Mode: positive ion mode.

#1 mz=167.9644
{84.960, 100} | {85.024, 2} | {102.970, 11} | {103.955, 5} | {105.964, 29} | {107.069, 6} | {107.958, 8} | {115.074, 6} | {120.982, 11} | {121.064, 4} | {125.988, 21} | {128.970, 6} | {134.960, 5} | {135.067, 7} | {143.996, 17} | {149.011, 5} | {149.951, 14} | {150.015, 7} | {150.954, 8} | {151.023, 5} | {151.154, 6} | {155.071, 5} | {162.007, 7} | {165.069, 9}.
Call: Likely inorganic or metal-containing ion. RT 167 s.

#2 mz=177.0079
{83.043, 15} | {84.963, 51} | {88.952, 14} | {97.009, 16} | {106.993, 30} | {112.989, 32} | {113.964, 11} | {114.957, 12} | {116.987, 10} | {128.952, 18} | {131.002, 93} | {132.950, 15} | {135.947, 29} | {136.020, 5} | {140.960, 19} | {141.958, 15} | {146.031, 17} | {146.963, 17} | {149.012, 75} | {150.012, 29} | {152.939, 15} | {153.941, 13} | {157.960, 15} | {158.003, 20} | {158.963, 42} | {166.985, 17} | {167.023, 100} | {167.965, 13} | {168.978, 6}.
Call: Reads as iron adduct ion (FeC4H11NO3+). This scan alone may not settle the call. RT 168 s.

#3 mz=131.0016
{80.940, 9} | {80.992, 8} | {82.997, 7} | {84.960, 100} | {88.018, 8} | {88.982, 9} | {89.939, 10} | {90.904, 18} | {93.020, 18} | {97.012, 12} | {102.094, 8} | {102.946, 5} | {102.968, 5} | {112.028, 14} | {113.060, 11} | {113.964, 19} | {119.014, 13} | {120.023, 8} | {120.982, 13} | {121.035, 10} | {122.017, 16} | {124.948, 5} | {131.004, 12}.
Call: Likely inorganic or metal-containing ion. This scan alone may not settle the call. RT 170 s.

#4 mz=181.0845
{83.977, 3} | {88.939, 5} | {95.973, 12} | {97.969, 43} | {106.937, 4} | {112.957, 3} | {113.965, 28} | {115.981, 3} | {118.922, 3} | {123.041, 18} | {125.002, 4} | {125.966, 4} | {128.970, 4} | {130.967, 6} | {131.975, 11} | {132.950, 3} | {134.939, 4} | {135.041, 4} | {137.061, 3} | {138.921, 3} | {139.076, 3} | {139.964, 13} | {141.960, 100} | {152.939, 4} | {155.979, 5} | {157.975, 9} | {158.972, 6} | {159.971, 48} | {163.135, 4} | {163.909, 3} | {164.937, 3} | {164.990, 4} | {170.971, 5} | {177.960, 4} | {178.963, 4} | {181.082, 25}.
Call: Likely inorganic or metal-containing ion. RT 170 s.

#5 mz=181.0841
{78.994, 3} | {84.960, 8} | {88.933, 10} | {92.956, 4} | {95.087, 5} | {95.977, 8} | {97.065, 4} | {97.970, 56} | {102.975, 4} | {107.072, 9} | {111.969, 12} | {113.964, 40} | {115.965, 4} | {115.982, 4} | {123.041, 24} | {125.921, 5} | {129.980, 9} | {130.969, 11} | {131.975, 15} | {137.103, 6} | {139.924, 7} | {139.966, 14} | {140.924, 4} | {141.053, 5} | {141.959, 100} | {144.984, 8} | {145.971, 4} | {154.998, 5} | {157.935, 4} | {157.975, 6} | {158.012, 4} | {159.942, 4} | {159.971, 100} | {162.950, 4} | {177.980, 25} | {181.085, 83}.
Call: Likely inorganic or metal-containing ion. RT 171 s.

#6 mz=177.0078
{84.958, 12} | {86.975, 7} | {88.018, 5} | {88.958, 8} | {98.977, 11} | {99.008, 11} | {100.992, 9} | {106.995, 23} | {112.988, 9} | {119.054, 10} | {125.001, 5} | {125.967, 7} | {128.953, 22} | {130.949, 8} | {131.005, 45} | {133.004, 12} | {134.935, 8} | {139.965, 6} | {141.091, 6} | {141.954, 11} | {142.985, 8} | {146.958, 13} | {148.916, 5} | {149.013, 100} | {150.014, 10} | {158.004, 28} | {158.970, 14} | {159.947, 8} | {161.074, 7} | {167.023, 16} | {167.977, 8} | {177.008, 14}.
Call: Reads as iron adduct ion (FeC4H11NO3+). This scan alone may not settle the call. RT 171 s.

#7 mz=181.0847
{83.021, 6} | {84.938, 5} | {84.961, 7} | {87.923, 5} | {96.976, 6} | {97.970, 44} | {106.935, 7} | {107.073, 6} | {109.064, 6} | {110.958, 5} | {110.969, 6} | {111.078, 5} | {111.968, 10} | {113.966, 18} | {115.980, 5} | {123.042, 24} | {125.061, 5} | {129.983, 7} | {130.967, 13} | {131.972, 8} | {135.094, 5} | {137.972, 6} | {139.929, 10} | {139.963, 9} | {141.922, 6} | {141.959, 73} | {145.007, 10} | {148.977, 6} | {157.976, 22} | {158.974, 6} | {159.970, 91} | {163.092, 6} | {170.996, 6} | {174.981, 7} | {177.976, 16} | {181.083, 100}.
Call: Likely inorganic or metal-containing ion. RT 173 s.

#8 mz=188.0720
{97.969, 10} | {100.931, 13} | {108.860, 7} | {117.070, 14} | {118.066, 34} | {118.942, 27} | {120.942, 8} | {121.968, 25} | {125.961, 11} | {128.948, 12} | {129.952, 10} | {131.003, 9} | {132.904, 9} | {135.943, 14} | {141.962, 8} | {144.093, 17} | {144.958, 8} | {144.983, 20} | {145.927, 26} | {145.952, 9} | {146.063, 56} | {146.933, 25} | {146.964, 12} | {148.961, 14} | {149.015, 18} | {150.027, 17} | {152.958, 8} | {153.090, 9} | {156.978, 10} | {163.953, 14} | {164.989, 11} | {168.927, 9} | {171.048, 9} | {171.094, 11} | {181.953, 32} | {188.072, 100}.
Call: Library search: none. No formula scored well. RT 173 s.

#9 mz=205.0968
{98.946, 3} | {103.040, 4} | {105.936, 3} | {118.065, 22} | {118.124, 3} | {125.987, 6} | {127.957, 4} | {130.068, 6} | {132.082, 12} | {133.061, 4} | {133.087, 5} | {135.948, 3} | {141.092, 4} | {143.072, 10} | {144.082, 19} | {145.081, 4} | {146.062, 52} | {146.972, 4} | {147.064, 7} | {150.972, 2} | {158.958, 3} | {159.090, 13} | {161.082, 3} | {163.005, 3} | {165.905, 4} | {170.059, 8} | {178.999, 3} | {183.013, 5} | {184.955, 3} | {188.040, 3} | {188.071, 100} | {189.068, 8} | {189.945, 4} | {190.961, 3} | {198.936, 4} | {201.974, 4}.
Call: [M+H]+ of C11H12N2O2, probably Tryptophan, NC(Cc1c[nH]c2ccccc12)C(=O)O. Class: Indoles and derivatives. This scan alone may not settle the call. RT 174 s.
Structure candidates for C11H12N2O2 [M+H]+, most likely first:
  0.84 Tryptophan, NC(Cc1c[nH]c2ccccc12)C(=O)O
  0.16 other

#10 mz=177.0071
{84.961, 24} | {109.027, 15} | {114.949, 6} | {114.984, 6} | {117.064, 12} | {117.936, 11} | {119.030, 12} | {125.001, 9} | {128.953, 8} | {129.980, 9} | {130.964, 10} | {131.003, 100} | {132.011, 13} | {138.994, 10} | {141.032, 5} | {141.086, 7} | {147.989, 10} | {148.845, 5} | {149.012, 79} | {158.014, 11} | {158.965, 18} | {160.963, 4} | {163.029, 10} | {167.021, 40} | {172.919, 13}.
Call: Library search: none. No formula scored well. Precursor loses CO to 149.012, CH2O2 to 131.003. RT 174 s.

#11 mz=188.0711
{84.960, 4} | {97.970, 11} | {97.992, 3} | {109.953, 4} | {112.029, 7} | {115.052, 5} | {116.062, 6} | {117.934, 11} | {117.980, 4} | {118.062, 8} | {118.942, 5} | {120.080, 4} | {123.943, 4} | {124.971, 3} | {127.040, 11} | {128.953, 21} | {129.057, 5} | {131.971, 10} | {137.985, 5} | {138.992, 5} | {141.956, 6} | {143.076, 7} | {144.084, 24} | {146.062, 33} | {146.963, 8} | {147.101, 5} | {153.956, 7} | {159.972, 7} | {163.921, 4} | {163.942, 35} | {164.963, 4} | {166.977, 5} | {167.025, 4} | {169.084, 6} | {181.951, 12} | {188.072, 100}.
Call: The ion is C11H10NO2+. This scan alone may not settle the call. Some main peaks are unassigned, so the spectrum may be mixed. RT 175 s.

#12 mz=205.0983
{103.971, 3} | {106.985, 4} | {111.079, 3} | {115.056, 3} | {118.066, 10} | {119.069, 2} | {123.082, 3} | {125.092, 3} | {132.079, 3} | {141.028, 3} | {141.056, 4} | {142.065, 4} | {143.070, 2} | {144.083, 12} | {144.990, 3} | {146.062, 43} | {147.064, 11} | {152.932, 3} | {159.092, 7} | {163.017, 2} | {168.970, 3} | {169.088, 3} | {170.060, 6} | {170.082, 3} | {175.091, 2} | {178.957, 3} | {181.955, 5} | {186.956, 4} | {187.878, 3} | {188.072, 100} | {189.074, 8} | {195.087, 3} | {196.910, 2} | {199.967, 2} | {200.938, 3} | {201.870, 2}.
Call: The ion is C11H13N2O2+. This scan alone may not settle the call. RT 175 s.

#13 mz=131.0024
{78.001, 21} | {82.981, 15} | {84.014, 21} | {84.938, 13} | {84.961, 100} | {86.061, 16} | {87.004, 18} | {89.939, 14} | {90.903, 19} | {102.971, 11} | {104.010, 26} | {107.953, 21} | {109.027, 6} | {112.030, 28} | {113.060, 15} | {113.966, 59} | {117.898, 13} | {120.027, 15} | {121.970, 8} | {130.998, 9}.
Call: Likely inorganic or metal-containing ion. This scan alone may not settle the call. RT 177 s.

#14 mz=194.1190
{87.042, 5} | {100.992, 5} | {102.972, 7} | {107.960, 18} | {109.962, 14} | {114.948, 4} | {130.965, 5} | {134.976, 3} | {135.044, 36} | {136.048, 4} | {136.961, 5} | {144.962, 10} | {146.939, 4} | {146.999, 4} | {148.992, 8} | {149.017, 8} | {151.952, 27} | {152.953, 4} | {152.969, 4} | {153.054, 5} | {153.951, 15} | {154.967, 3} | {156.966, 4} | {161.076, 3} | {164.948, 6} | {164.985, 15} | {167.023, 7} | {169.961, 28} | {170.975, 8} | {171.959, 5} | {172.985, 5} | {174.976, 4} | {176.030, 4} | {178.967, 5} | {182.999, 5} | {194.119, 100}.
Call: Likely inorganic or metal-containing ion. This scan alone may not settle the call. RT 178 s.

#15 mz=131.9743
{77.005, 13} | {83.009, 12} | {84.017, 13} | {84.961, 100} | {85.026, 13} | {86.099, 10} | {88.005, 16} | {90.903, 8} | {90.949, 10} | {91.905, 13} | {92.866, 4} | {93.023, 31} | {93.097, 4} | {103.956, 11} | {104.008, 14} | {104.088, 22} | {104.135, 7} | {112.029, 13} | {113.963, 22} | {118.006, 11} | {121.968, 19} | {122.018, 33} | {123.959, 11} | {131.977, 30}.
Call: Reads as iron adduct ion (FeC2H6NO2+). This scan alone may not settle the call. RT 178 s.

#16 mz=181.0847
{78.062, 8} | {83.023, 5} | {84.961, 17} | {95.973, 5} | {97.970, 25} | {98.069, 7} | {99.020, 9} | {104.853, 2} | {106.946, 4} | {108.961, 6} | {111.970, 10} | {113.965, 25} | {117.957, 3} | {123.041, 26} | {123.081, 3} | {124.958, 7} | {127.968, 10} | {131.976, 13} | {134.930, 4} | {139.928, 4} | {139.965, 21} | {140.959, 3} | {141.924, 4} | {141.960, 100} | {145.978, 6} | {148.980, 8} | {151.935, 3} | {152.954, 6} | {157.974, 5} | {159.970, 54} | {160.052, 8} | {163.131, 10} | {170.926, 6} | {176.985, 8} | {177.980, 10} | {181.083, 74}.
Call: Likely inorganic or metal-containing ion. RT 179 s.

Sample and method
Organism or sample type: Mus musculus
Instrument: maXis 4G
Preparation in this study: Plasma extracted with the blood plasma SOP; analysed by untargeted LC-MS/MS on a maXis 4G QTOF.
Run details: group: germ-free mouse
Study: Nobel twin study blood plasma
